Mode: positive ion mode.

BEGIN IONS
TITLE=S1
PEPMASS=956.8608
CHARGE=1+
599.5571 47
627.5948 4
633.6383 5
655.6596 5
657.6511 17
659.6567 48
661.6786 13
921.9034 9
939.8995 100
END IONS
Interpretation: Best ion formula, uncertain: C61H114NO6+. Retention 1740 s.

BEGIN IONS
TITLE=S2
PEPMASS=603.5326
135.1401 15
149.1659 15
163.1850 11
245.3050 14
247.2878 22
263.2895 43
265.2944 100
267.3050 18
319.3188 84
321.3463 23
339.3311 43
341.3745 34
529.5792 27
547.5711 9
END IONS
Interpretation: The ion is C39H71O4+. This scan alone may not settle the call. Retention 1737 s.

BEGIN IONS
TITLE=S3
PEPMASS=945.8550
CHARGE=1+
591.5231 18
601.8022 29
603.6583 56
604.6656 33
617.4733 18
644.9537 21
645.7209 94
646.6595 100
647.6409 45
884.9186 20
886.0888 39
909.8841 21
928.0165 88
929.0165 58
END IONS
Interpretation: Best ion formula, uncertain: C59H113N2O6+. This ion alone may not settle the call. Retention 1736 s.

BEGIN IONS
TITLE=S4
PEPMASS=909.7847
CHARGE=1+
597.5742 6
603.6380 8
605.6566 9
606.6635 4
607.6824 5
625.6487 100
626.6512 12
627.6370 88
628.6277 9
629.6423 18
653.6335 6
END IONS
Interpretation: The ion is C57H106NaO6+. This scan alone may not settle the call. Retention 1736 s.

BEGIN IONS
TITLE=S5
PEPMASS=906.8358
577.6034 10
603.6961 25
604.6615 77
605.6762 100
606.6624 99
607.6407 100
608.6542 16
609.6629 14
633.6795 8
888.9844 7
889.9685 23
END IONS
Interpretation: Best ion formula, uncertain: C57H110NO6+. The selected precursor is its M+2 isotope peak. Retention 1734 s.

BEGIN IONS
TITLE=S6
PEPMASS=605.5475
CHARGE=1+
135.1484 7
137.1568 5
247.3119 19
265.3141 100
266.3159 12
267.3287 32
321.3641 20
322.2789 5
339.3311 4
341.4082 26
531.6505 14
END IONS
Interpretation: The ion is C39H73O4+. This scan alone may not settle the call. Retention 1734 s.

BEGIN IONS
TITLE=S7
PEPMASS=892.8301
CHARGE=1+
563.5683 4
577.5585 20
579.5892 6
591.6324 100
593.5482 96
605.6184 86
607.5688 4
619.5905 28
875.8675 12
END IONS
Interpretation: The ion is C56H110NO6+. Likely class: Glycerolipids. This scan alone may not settle the call. Confidence 0.98. Retention 1748 s.
Annotated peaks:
  m/z 593.5482 C38H73O4+

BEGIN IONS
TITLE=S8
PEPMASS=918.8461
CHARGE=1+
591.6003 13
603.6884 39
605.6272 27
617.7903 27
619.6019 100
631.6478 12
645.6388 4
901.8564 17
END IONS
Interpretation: Best ion formula, uncertain: C58H112NO6+. Retention 1746 s.

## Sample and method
Organism: Homo sapiens
MS platform: LTQ Velos ETD
Clinical group: reference population, no known metabolic disease
Material: blood plasma
Method: LC-MS/MS lipidomics positive mode
Project: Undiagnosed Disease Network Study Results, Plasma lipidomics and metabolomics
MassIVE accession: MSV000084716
